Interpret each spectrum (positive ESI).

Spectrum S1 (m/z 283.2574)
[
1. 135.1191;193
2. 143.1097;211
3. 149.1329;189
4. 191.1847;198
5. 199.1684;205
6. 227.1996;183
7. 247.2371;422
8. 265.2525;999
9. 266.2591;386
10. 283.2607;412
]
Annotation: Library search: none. No formula scored well. Precursor loses 2 H2O to 247.2371. RT 463 s.

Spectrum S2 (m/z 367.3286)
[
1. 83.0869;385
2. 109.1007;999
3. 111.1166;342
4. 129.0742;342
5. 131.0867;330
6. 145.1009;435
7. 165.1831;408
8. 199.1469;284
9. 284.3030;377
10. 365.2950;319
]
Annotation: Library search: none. No formula scored well. Fragments with one fitting formula: 111.1166 C8H15+, 83.0869 C6H11+. RT 477 s.

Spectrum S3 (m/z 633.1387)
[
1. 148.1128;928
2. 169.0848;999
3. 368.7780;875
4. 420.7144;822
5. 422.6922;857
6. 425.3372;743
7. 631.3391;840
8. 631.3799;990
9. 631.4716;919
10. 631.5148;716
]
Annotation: Best ion formula, uncertain: C27H30NaO16+. This scan alone may not settle the call. RT 489 s.

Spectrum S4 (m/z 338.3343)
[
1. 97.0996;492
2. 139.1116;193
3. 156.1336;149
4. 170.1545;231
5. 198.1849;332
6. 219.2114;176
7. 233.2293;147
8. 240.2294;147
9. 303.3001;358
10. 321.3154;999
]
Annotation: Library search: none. No formula scored well. Fragments with one fitting formula: 97.0996 C7H13+. RT 504 s.

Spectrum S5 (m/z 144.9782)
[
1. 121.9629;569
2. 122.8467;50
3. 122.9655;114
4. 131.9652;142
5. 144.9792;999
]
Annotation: Reads as inorganic or metal-containing ion. This scan alone may not settle the call. Confidence 0.77. RT 515 s.

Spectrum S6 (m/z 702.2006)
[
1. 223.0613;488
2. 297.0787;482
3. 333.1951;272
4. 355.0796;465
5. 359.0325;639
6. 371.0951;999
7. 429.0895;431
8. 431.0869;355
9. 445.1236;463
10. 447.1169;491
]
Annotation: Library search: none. Tentative formulas, best first: C26H41NO19P+, score 0.13. RT 516 s.

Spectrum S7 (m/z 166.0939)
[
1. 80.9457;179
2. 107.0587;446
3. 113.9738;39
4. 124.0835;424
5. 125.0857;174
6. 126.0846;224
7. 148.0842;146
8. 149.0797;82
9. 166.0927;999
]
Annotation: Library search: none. No formula scored well. Precursor loses H2O to 148.0842, C2H2O to 124.0835. RT 547 s.

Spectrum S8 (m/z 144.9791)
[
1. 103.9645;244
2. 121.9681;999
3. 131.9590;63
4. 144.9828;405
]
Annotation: Reads as inorganic or metal-containing ion. Confidence 0.80. RT 548 s.

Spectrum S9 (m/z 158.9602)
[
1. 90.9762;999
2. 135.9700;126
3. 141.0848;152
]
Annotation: Reads as inorganic or metal-containing ion. This scan alone may not settle the call. Confidence 0.76. RT 552 s.

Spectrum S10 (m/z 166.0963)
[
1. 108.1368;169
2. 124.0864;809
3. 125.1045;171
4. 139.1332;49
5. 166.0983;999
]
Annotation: Ion C8H12N3O+, likely [M+H]+ of C8H11N3O; structure open. This scan alone may not settle the call. Confidence 0.92. RT 555 s.
Annotated peaks: 166.0983 precursor; 124.0864 C6H10N3+ loss of C2H2O

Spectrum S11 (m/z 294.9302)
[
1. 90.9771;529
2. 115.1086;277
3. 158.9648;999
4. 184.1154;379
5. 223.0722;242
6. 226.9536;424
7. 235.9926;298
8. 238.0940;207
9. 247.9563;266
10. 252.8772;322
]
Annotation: Reads as inorganic or metal-containing ion. This scan alone may not settle the call. Confidence 0.76. RT 558 s.

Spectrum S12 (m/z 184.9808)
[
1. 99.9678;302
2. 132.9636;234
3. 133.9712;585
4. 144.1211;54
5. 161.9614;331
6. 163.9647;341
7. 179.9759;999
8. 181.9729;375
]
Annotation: Reads as inorganic or metal-containing ion. This scan alone may not settle the call. Confidence 0.69. RT 558 s.

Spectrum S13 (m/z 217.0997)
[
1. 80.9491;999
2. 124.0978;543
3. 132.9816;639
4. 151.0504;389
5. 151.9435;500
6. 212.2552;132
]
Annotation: Reads as inorganic or metal-containing ion. This scan alone may not settle the call. Confidence 0.77. RT 575 s.

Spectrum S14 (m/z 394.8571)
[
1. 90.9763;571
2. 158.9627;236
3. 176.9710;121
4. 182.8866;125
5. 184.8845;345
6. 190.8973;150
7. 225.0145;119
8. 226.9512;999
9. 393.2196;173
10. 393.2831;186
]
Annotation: Reads as inorganic or metal-containing ion. This scan alone may not settle the call. Confidence 0.69. RT 582 s.

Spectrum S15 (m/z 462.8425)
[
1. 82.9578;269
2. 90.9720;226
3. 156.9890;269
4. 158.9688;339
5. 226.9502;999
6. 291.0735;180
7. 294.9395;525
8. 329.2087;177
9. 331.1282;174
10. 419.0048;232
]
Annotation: Reads as inorganic or metal-containing ion. This scan alone may not settle the call. Confidence 0.74. RT 591 s.

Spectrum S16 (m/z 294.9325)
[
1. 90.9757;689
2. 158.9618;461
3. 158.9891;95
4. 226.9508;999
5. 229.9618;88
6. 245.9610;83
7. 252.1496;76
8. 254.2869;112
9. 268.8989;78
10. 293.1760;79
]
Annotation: Reads as inorganic or metal-containing ion. Confidence 0.80. RT 595 s.

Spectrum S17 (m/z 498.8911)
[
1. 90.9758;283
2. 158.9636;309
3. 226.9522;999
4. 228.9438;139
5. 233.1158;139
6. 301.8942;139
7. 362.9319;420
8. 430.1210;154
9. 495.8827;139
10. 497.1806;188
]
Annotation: Reads as inorganic or metal-containing ion. This scan alone may not settle the call. Confidence 0.78. RT 595 s.

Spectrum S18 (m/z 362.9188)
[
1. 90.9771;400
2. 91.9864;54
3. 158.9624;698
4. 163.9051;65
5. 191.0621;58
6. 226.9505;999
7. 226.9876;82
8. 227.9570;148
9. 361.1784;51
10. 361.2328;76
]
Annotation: Reads as inorganic or metal-containing ion. Confidence 0.80. RT 596 s.

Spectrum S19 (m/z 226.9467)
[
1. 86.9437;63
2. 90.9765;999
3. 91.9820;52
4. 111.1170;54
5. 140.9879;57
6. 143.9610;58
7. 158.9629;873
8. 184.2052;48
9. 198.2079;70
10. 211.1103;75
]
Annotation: Reads as inorganic or metal-containing ion. This scan alone may not settle the call. Confidence 0.54. RT 597 s.

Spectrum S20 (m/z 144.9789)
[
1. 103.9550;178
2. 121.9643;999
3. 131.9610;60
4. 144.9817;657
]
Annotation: Reads as inorganic or metal-containing ion. Confidence 0.80. RT 597 s.

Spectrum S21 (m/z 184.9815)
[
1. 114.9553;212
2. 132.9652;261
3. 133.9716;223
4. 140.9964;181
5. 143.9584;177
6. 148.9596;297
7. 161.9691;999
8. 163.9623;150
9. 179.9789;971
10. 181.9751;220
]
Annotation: Reads as inorganic or metal-containing ion. Confidence 0.80. RT 599 s.

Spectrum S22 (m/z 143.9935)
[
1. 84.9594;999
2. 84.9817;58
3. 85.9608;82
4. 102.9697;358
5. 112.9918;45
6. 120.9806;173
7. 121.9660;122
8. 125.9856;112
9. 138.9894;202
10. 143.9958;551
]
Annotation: Reads as inorganic or metal-containing ion. Confidence 0.80. RT 599 s.

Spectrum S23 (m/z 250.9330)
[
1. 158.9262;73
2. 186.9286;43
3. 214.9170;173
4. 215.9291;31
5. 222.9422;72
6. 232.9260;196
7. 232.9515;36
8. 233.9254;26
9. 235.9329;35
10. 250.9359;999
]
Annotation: Reads as inorganic or metal-containing ion. This scan alone may not settle the call. Confidence 0.66. RT 599 s.

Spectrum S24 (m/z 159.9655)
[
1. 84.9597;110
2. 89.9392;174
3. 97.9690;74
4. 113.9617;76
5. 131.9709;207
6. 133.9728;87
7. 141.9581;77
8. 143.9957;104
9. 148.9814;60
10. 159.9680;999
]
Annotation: Reads as inorganic or metal-containing ion. This scan alone may not settle the call. Confidence 0.78. RT 600 s.

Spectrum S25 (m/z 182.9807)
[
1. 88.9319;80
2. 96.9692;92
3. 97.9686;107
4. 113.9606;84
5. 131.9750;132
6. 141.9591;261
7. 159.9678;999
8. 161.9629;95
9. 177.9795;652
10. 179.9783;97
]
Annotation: Reads as inorganic or metal-containing ion. This scan alone may not settle the call. Confidence 0.76. RT 601 s.

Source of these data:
Organism or sample type: Homo sapiens
MS platform: maXis
Study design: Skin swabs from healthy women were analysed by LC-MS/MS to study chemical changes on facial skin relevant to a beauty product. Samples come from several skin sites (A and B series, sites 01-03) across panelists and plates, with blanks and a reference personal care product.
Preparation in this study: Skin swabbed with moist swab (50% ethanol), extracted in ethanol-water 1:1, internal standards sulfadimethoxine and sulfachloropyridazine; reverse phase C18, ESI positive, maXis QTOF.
Extract: ethanol-water 1:1
Material: facial skin swab
Clinical group: healthy
Method: C18 reverse phase, ESI positive, maXis
Data set: Shiseido skin samples
Repository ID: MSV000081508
